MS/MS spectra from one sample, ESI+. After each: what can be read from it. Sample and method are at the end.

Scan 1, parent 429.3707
• 165.089:999 C10H13O2+
• 167.069:247
• 177.089:214 C11H13O2+
• 191.105:176 C12H15O2+
• 205.120:164 C13H17O2+
• 163.111:154 C11H15O+
• 149.094:149 C10H13O+
• 429.370:127 C29H49O2+ precursor
• 151.074:118 C9H11O2+
• 166.092:112
Assignment: Tentative composition C29H49O2+. It comes off at 639 s.
Candidates, with the chance of each: 0.30 Cc1c(C)c2c(c(C)c1O)C=CC(C)(CCCC(C)CCCC(C)CCCC(C)C)O2 as [M+H]+; 0.07 Tocopherylquinone, CC1=C(C)C(=O)C(CCC(C)(O)CCCC(C)CCCC(C)CCCC(C)C)=C(C)C1=O as [M+H-H2O]+; 0.63 other

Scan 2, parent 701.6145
• 384.323:999
• 699.462:525
• 401.348:475
• 385.327:326
• 665.596:293 C44H77N2O2+ loss of 2 H2O
• 666.598:141
• 603.530:128 C39H71O4+ loss of C5H10N2
• 402.354:125
• 365.101:74
• 367.296:61
Assignment: Tentative composition C44H81N2O4+. It comes off at 576 s.
Candidates for C44H80N2O4 [M+H]+, with the chance of each: 0.28 CCCCCCC(O)CCCCCCCCCCC(=O)NCc1cccc(CNC(=O)CCCCCCCCCCC(O)CCCCCC)c1; 0.17 CCCCCCC(O)CCCCCCCCCCC(=O)NCc1ccc(CNC(=O)CCCCCCCCCCC(O)CCCCCC)cc1; 0.03 CCCCCCCC(O)CCCCCCCCCC(=O)NCc1cccc(CNC(=O)CCCCCCCCCC(O)CCCCCCC)c1; 0.52 other

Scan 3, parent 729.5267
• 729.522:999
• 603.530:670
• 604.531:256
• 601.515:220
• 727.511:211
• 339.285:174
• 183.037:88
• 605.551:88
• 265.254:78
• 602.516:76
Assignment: Ranked ion formulas (unconfirmed): C42H74NaO8+ (93% of fragment height). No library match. It comes off at 606 s.

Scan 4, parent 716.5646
• 536.502:999 C34H66NO3+ loss of C6H12O6
• 537.504:353
• 282.275:250
• 554.509:240 C34H68NO4+ loss of C6H10O5
• 272.253:109
• 575.500:102 C37H67O4+ loss of C3H11NO5
• 264.267:102 C18H34N+
• 518.494:82 C34H64NO2+ loss of C6H14O7
• 365.103:76
• 555.510:68
Assignment: Tentative composition C40H78NO9+. It comes off at 608 s.

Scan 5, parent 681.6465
• 381.381:999 C24H49N2O+
• 645.627:796 C42H81N2O2+ loss of 2 H2O
• 646.631:462
• 382.386:292
• 364.357:194 C24H46NO+
• 100.111:133 C6H14N+
• 311.292:118 C20H39O2+
• 647.630:100
• 365.356:73 C23H45N2O+
• 383.393:44
Assignment: Tentatively CCCCCCC(O)CCCCCCCCCCC(=O)NCCCCCCNC(=O)CCCCCCCCCCC(O)CCCCCC or a related isomer (C42H84N2O4, [M+H]+). It comes off at 579 s.
Candidates for C42H84N2O4 [M+H]+, with the chance of each: 0.51 CCCCCCC(O)CCCCCCCCCCC(=O)NCCCCCCNC(=O)CCCCCCCCCCC(O)CCCCCC; 0.04 CCCCCCCCC(O)CCCCCCCCC(=O)NCCCCCCNC(=O)CCCCCCCCC(O)CCCCCCCC; 0.45 other

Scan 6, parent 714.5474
• 262.250:999 C18H32N+
• 516.473:213
• 263.254:207
• 534.483:182 C34H64NO3+ loss of C6H12O6
• 280.260:152
• 250.250:109 C17H32N+
• 517.478:87
• 535.488:66
• 696.533:63 C40H74NO8+ loss of H2O
• 504.475:54 C33H62NO2+
Assignment: A weak lead: HexCer 34:2;O3, C40H75NO9, [M+H]+. It comes off at 593 s.

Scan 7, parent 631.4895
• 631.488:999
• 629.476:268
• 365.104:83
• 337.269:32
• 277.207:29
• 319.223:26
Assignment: The ion is C37H68NaO6+. A better scan would help confirm this. It comes off at 641 s.

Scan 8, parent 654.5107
• 311.291:999 C20H39O2+
• 312.294:197
• 651.434:112
• 652.443:86
• 283.260:62 C18H35O2+
• 339.288:53 C21H39O3+
Assignment: Likely CCCCCCCCCCCCCCCCCC(=O)OCCOCCOCCOCCOCCOCCOCCOCCO or a close isomer (C34H68O10, [M+NH4]+). Likely class: Fatty Acyls. It comes off at 570 s.
Candidates for C34H68O10 [M+NH4]+, with the chance of each: 0.72 CCCCCCCCCCCCCCCCCC(=O)OCCOCCOCCOCCOCCOCCOCCOCCO; 0.28 other

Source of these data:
Source given for the study: food metagenome
Mass spectrometer: maXis
Study design: Global FoodOmics survey of thousands of food and beverage samples, ethanol-extracted and profiled by untargeted LC-MS/MS. It includes a cider fermentation time series of apple juice and skin sampled over fermentation days across orchards and apple varieties.
Sample: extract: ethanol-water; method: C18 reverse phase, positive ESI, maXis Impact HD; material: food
Study: GFOP - Food - Plate1-26;28
Repository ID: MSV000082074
